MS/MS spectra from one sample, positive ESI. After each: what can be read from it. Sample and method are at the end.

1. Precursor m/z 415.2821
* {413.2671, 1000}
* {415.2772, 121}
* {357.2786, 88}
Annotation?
Ion formula C24H40NaO4+; adduct and structure open. Eluted at 334 s.

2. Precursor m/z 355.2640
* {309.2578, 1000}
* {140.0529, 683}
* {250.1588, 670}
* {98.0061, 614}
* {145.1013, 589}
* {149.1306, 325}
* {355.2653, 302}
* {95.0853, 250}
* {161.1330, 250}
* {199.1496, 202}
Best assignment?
Best ion formula, uncertain: C24H35O2+. May be an in-source fragment. Eluted at 337 s.

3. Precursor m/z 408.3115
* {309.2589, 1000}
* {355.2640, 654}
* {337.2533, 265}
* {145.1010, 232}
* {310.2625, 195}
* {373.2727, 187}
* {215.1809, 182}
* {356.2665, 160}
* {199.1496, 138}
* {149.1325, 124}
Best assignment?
Tentatively 12-Ketolithocholic acid, CC(CCC(=O)O)C1CCC2C3CCC4CC(O)CCC4(C)C3CC(=O)C12C (C24H38O4, [M+NH4]+). Class: Steroids and steroid derivatives. (p = 0.57). Eluted at 337 s.
Structure candidates for C24H38O4 [M+NH4]+, most likely first: 0.57 12-Ketolithocholic acid, CC(CCC(=O)O)C1CCC2C3CCC4CC(O)CCC4(C)C3CC(=O)C12C; 0.07 7beta-Hydroxy-12-oxo-5beta-cholan-24-oic Acid, CC(CCC(=O)O)C1CCC2C3C(O)CC4CCCCC4(C)C3CC(=O)C12C; 0.06 3a,7k-chenodeoxy-cholic-acid, CC(CCC(=O)O)C1CCC2C3C(=O)CC4CC(O)CCC4(C)C3CCC12C; 0.30 other
Peaks: 145.1010 C11H13+; 149.1325 C11H17+; 309.2589 C23H33+; 337.2533 C24H33O+; 355.2640 C24H35O2+; 373.2727 C24H37O3+

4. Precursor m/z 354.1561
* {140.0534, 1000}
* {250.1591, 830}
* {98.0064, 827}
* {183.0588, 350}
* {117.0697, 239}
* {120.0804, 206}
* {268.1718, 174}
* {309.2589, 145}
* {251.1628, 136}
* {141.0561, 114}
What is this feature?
Small ions: 120.0804 C8H10N+, 117.0697 C9H9+. Possible markers: 120.0804 (phenylalanine immonium). No confident formula. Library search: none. Eluted at 338 s.

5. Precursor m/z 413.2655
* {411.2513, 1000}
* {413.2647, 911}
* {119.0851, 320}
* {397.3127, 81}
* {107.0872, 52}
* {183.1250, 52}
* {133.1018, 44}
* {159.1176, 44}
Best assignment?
Best ion formula, uncertain: C24H38NaO4+. This scan alone may not settle the call. Eluted at 340 s.

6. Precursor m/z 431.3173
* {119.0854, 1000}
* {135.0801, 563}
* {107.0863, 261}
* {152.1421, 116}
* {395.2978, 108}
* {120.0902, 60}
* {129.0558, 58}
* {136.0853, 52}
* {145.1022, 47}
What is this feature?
C27H43O4+; most likely C27H42O4 as [M+H]+. No structure assigned. (p = 0.82). Eluted at 342 s.
Peaks: 107.0863 C8H11+; 119.0854 C9H11+; 129.0558 C6H9O3+; 135.0801 C9H11O+; 145.1022 C11H13+

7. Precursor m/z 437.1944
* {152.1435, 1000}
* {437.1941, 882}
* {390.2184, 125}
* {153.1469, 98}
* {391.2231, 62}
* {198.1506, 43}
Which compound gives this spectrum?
Best ion formula, uncertain: C24H30NaO6+. This scan alone may not settle the call. Much of the strong signal is not assigned to this ion. Eluted at 343 s.

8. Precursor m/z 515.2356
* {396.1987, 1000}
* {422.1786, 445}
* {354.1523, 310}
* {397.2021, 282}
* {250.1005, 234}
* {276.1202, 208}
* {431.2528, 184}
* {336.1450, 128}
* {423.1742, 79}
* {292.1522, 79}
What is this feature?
Tentatively CC(C)c1c(C(=O)Nc2ccccc2)c(-c2ccccc2)c(-c2ccc(F)cc2)n1CCC(O)CC(=O)O (C31H31FN2O4, [M+H]+). Class: Pyrroles. (p = 0.69). Eluted at 359 s.
Structure candidates for C31H31FN2O4 [M+H]+, most likely first: 0.69 CC(C)c1c(C(=O)Nc2ccccc2)c(-c2ccccc2)c(-c2ccc(F)cc2)n1CCC(O)CC(=O)O; 0.31 other
Peaks: 250.1005 C14H15FO3+•; 354.1523 C24H19FN2+•; 396.1987 C24H27FNO3+

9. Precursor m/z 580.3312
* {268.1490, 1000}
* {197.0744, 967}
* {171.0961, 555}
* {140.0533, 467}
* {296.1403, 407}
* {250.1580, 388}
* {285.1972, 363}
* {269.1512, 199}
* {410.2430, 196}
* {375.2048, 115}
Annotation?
[M+H]+ of C32H45N5O3S; a weak lead is CC(C)c1nc(CN(C)C(=O)NC(C(=O)NC(Cc2ccccc2)CC(O)C(N)Cc2ccccc2)C(C)C)cs1 or something close to it. (p = 0.52). Eluted at 361 s.
Structure candidates for C32H45N5O3S [M+H]+, most likely first: 0.46 CC(C)c1nc(CN(C)C(=O)NC(C(=O)NC(Cc2ccccc2)CC(O)C(N)Cc2ccccc2)C(C)C)cs1; 0.54 other
Peaks: 140.0533 C7H10NS+; 171.0961 C8H15N2S+; 197.0744 C9H13N2OS+; 250.1580 C10H24N3O2S+; 268.1490 C13H22N3OS+; 285.1972 C18H25N2O+; 296.1403 C17H18N3O2+; 375.2048 C22H25N5O+•; 410.2430 C24H32N3O3+

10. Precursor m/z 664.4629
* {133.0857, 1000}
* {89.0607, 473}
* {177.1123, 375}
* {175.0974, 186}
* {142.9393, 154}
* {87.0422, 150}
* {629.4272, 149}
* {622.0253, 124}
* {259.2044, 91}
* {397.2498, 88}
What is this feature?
Best ion formula, uncertain: C34H66NO11+. This scan alone may not settle the call. (p = 0.76). Eluted at 366 s.
Structure candidates for C34H62O11 [M+NH4]+, most likely first: 0.11 Oxtoxynol-10, CC(C)(C)CC(C)(C)c1ccc(OCCOCCOCCOCCOCCOCCOCCOCCOCCOCCO)cc1; 0.04 CC(C)(C)c1ccc(OCCOCCOCCOCCOCCOCCOCCOCCOCCOCCO)c(C(C)(C)C)c1; 0.03 CCCCCCCCc1ccc(OCCOCCOCCOCCOCCOCCOCCOCCOCCOCCO)cc1; 0.82 other
Peaks: 89.0607 C4H9O2+; 133.0857 C6H13O3+; 175.0974 C8H15O4+; 177.1123 C8H17O4+; 629.4272 C34H61O10+

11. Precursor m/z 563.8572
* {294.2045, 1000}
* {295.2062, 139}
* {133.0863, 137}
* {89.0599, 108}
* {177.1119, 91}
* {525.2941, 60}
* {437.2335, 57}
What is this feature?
Small ions: 133.0863 C6H13O3+, 89.0599 C4H9O2+. No confident formula. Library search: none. Eluted at 372 s.

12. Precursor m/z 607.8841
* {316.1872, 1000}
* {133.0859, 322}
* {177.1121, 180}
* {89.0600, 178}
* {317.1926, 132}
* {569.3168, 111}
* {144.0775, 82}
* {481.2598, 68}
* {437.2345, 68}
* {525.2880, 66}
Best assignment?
Small ions: 133.0859 C6H13O3+, 89.0600 C4H9O2+. Possible markers: 133.0859 (polyethylene glycol unit), 89.0600 (polyethylene glycol unit). No confident formula. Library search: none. Eluted at 372 s.

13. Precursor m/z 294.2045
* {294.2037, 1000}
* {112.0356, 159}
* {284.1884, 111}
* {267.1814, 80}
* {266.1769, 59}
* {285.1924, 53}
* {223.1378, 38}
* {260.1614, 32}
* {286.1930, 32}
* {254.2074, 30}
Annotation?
Ion formula C15H29NNaO3+; adduct and structure open. Eluted at 373 s.

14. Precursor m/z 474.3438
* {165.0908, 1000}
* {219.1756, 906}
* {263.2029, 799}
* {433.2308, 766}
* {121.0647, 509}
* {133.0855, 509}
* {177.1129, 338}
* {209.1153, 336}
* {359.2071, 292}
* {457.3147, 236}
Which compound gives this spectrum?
C25H48NO7+; most likely C25H44O7 as [M+NH4]+. No structure assigned. (p = 0.90). Eluted at 382 s.
Peaks: 121.0647 C8H9O+; 165.0908 C10H13O2+; 219.1756 C15H23O+; 359.2071 C18H31O7+; 457.3147 C25H45O7+

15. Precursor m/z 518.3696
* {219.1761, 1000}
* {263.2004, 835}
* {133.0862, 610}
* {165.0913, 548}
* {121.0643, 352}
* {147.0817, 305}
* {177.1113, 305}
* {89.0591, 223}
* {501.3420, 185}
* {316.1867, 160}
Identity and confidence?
Best ion formula, uncertain: C27H52NO8+. This scan alone may not settle the call. (p = 0.73). Eluted at 382 s.
Peaks: 121.0643 C8H9O+; 165.0913 C10H13O2+; 263.2004 C17H27O2+; 501.3420 C27H49O8+

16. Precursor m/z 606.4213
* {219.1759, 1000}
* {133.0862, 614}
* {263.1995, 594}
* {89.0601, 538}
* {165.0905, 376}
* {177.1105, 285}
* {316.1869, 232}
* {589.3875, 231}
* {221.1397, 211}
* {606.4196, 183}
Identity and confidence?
Ion formula C31H60NO10+; adduct and structure open. This scan alone may not settle the call. Eluted at 383 s.

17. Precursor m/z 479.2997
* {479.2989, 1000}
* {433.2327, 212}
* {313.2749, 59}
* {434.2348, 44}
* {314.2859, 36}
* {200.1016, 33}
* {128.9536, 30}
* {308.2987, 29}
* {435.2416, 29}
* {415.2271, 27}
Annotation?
Best ion formula, uncertain: C25H44NaO7+. Another ion of the same compound would help confirm this. Eluted at 384 s.

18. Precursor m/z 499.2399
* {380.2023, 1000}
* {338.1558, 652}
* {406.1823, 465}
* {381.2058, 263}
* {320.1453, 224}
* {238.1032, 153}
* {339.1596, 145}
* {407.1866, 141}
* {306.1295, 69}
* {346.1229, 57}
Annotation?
Likely CC(C)c1c(C(=O)Nc2ccccc2)c(-c2ccccc2)c(-c2ccc(F)cc2)n1CCCCC(=O)O (C31H31FN2O3, [M+H]+). (p = 0.74). Eluted at 388 s.
Structure candidates for C31H31FN2O3 [M+H]+, most likely first: 0.74 CC(C)c1c(C(=O)Nc2ccccc2)c(-c2ccccc2)c(-c2ccc(F)cc2)n1CCCCC(=O)O; 0.26 other
Peaks: 238.1032 C16H13FN+; 306.1295 C20H17FNO+; 320.1453 C21H19FNO+; 346.1229 C22H17FNO2+

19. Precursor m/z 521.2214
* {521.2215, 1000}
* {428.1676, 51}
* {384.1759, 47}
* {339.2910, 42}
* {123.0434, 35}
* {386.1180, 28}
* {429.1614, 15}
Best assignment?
Tentatively CC(C)c1c(C(=O)Nc2ccccc2)c(-c2ccccc2)c(-c2ccc(F)cc2)n1CCCCC(=O)O (C31H31FN2O3, [M+Na]+). Class: Pyrroles. Another ion of the same compound would help confirm this. (p = 0.69). Eluted at 388 s.
Peaks: 123.0434 C7H7O2+; 428.1676 C27H23FNO3+; 521.2215 C31H31FN2NaO3+ precursor

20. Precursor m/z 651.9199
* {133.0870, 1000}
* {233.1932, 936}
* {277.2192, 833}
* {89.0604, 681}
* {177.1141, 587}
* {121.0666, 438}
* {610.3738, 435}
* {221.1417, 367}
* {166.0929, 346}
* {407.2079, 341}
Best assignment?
Small ions: 89.0604 C4H9O2+. Possible markers: 89.0604 (polyethylene glycol unit). No confident formula. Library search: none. Eluted at 392 s.

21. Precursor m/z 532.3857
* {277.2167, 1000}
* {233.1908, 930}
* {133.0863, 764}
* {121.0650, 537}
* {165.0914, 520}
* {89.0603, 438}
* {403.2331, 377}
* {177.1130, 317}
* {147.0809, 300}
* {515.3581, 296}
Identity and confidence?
Likely CC(C)(C)CC(C)(C)c1ccc(OCCOCCOCCOCCOCCOCCOCCO)cc1 (C28H50O8, [M+NH4]+). Class: Benzene and substituted derivatives. (p = 0.76). Eluted at 399 s.
Structure candidates for C28H50O8 [M+NH4]+, most likely first: 0.76 CC(C)(C)CC(C)(C)c1ccc(OCCOCCOCCOCCOCCOCCOCCO)cc1; 0.24 other
Peaks: 121.0650 C8H9O+; 147.0809 C10H11O+; 165.0914 C10H13O2+; 233.1908 C16H25O+ (*CCOc1ccc(C(C)(C)CC(C)(C)C)cc1); 277.2167 C18H29O2+ (*CCOCCOc1ccc(C(C)(C)CC(C)(C)C)cc1); 403.2331 C20H35O8+ (*c1ccc(OCCOCCOCCOCCOCCOCCOCCO)cc1); 515.3581 C28H51O8+

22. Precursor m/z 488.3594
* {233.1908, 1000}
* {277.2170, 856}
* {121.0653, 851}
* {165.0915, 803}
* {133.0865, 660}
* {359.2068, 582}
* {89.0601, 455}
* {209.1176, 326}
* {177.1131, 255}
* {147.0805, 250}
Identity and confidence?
Tentatively CC(C)(C)CC(C)(C)c1ccc(OCCOCCOCCOCCOCCOCCO)cc1 (C26H46O7, [M+NH4]+). Class: Benzene and substituted derivatives. (p = 0.51). Eluted at 400 s.
Structure candidates for C26H46O7 [M+NH4]+, most likely first: 0.51 CC(C)(C)CC(C)(C)c1ccc(OCCOCCOCCOCCOCCOCCO)cc1; 0.49 other
Peaks: 121.0653 C8H9O+; 147.0805 C10H11O+; 165.0915 C10H13O2+; 209.1176 C12H17O3+; 233.1908 C16H25O+; 359.2068 C18H31O7+

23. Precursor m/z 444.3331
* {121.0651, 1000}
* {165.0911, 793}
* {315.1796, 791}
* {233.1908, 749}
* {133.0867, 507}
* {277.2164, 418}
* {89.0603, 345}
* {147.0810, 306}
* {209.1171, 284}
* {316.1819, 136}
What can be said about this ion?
Tentatively CC(C)(C)CC(C)(C)c1ccc(OCCOCCOCCOCCOCCO)cc1 (C24H42O6, [M+NH4]+). Class: Benzene and substituted derivatives. (p = 0.68). Eluted at 401 s.
Structure candidates for C24H42O6 [M+NH4]+, most likely first: 0.68 CC(C)(C)CC(C)(C)c1ccc(OCCOCCOCCOCCOCCO)cc1; 0.04 CCCCCC(C)(C)c1ccc(OCCOCCOCCOCCOCCO)cc1; 0.28 other
Peaks: 121.0651 C8H9O+; 147.0810 C10H11O+; 165.0911 C10H13O2+; 209.1171 C12H17O3+; 233.1908 C16H25O+; 315.1796 C16H27O6+

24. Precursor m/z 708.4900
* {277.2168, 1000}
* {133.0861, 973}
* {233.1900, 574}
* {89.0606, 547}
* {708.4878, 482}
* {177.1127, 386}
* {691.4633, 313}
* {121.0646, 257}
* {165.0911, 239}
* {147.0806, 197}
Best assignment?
[M+NH4]+ of C36H66O12; a weak lead is Octoxynol-11, CC(C)(C)CC(C)(C)c1ccc(OCCOCCOCCOCCOCCOCCOCCOCCOCCOCCOCCO)cc1 or something close to it. (p = 0.51). Eluted at 401 s.
Structure candidates for C36H66O12 [M+NH4]+, most likely first: 0.38 Octoxynol-11, CC(C)(C)CC(C)(C)c1ccc(OCCOCCOCCOCCOCCOCCOCCOCCOCCOCCOCCO)cc1; 0.11 CCCCCCCCc1ccc(OCCOCCOCCOCCOCCOCCOCCOCCOCCOCCOCCO)cc1; 0.51 other
Peaks: 89.0606 C4H9O2+; 121.0646 C8H9O+; 133.0861 C6H13O3+; 147.0806 C10H11O+; 165.0911 C10H13O2+; 177.1127 C8H17O4+; 233.1900 C16H25O+; 277.2168 C18H29O2+; 691.4633 C36H67O12+; 708.4878 C36H70NO12+ precursor

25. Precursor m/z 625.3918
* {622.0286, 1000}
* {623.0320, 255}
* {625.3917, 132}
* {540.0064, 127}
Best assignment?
Ion formula C32H58NaO10+; adduct and structure open. Another ion of the same compound would help confirm this. Much of the strong signal is not assigned to this ion. Eluted at 406 s.

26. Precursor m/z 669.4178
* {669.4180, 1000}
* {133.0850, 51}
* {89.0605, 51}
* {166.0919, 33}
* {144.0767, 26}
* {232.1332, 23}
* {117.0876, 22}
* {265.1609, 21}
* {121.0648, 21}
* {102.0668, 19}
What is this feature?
Best ion formula, uncertain: C34H62NaO11+. Another ion of the same compound would help confirm this. Eluted at 406 s.

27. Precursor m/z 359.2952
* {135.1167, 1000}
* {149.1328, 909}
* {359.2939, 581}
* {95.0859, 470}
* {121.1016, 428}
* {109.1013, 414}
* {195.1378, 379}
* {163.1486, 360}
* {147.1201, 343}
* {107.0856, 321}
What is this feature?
Tentatively Lithocholic acid, CC(CCC(=O)O)C1CCC2C3CCC4CC(O)CCC4(C)C3CCC12C (C24H40O3, [M+H-H2O]+). Class: Steroids and steroid derivatives. (p = 0.59). Eluted at 409 s.
Structure candidates for C24H40O3 [M+H-H2O]+, most likely first: 0.59 Lithocholic acid, CC(CCC(=O)O)C1CCC2C3CCC4CC(O)CCC4(C)C3CCC12C; 0.04 CC(CCC(=O)O)C1CCC2C3CCC4CCCC(O)C4(C)C3CCC12C; 0.03 7alpha-Hydroxy-5beta-cholan-24-oic Acid, CC(CCC(=O)O)C1CCC2C3C(O)CC4CCCCC4(C)C3CCC12C; 0.34 other
Peaks: 95.0859 C7H11+; 107.0856 C8H11+; 109.1013 C8H13+; 121.1016 C9H13+; 135.1167 C10H15+; 149.1328 C11H17+; 163.1486 C12H19+; 195.1378 C12H19O2+; 359.2939 C24H39O2+ precursor

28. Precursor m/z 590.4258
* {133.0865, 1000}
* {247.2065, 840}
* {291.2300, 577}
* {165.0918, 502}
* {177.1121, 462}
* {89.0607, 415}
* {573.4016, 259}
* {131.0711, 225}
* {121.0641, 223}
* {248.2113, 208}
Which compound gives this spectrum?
[M+NH4]+ of C31H56O9; a weak lead is CCCCCCCCCc1ccc(OCCOCCOCCOCCOCCOCCOCCOCCO)cc1 or something close to it. Class: Benzene and substituted derivatives. (p = 0.52). Eluted at 414 s.
Structure candidates for C31H56O9 [M+NH4]+, most likely first: 0.19 CCCCCCC(C)(C)c1ccc(OCCOCCOCCOCCOCCOCCOCCOCCO)cc1; 0.19 CCCCCCCCCc1ccc(OCCOCCOCCOCCOCCOCCOCCOCCO)cc1; 0.62 other
Peaks: 121.0641 C8H9O+; 131.0711 C6H11O3+; 165.0918 C10H13O2+; 247.2065 C17H27O+; 573.4016 C31H57O9+

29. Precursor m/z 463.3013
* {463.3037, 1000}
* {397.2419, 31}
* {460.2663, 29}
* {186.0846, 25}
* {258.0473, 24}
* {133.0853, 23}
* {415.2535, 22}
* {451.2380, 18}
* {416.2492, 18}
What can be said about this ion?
Best ion formula, uncertain: C25H44NaO6+. This scan alone may not settle the call. Eluted at 415 s.

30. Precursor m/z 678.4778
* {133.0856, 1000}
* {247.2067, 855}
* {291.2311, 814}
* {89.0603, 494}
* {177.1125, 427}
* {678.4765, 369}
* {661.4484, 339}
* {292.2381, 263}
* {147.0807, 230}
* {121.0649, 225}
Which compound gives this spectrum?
[M+NH4]+ of C35H64O11; a weak lead is CCCCCCCCCc1ccc(OCCOCCOCCOCCOCCOCCOCCOCCOCCOCCO)cc1 or something close to it. (p = 0.51). Eluted at 417 s.
Structure candidates for C35H64O11 [M+NH4]+, most likely first: 0.27 CCCCCCCCCc1ccc(OCCOCCOCCOCCOCCOCCOCCOCCOCCOCCO)cc1; 0.16 CCCCCCC(C)(C)c1ccc(OCCOCCOCCOCCOCCOCCOCCOCCOCCOCCO)cc1; 0.04 CC(C)CC(C)CC(C)c1ccc(OCCOCCOCCOCCOCCOCCOCCOCCOCCOCCO)cc1; 0.53 other
Peaks: 89.0603 C4H9O2+; 121.0649 C8H9O+; 133.0856 C6H13O3+; 147.0807 C10H11O+; 177.1125 C8H17O4+; 247.2067 C17H27O+; 291.2311 C19H31O2+; 678.4765 C35H68NO11+ precursor

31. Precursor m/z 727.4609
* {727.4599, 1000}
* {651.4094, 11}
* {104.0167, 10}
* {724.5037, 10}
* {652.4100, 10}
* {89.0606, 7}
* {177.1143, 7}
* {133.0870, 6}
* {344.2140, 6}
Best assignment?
Best ion formula, uncertain: C37H68NaO12+. Another ion of the same compound would help confirm this. Eluted at 417 s.

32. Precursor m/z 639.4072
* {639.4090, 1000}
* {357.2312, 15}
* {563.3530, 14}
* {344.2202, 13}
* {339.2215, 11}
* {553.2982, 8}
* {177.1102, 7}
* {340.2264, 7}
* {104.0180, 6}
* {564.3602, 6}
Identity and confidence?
Best ion formula, uncertain: C33H60NaO10+. Another ion of the same compound would help confirm this. Eluted at 419 s.

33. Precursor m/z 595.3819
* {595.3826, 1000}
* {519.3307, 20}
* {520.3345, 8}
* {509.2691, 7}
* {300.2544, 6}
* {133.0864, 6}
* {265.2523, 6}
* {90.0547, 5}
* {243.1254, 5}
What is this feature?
Ion formula C31H56NaO9+; adduct and structure open. Another ion of the same compound would help confirm this. Eluted at 419 s.

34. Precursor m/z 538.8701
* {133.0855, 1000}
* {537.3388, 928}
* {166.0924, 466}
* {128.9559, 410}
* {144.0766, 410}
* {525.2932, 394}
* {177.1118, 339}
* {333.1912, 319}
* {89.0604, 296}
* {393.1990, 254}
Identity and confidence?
Small ions: 144.0766 C5H10N3O2+, 89.0604 C4H9O2+. Possible markers: 89.0604 (polyethylene glycol unit). No confident formula. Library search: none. Eluted at 437 s.

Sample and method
Species: Homo sapiens
Instrument: maXis
Preparation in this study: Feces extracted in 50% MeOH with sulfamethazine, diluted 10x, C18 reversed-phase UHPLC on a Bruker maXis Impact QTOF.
Run details: method: C18 RP-UHPLC, Bruker maXis Impact; treatment: with buffer; clinical group: HIV infection with opioid and methamphetamine addiction; material: feces; extract: 50% methanol
Project: SEED - HNRC MIBI HIV fecal samples 04042019
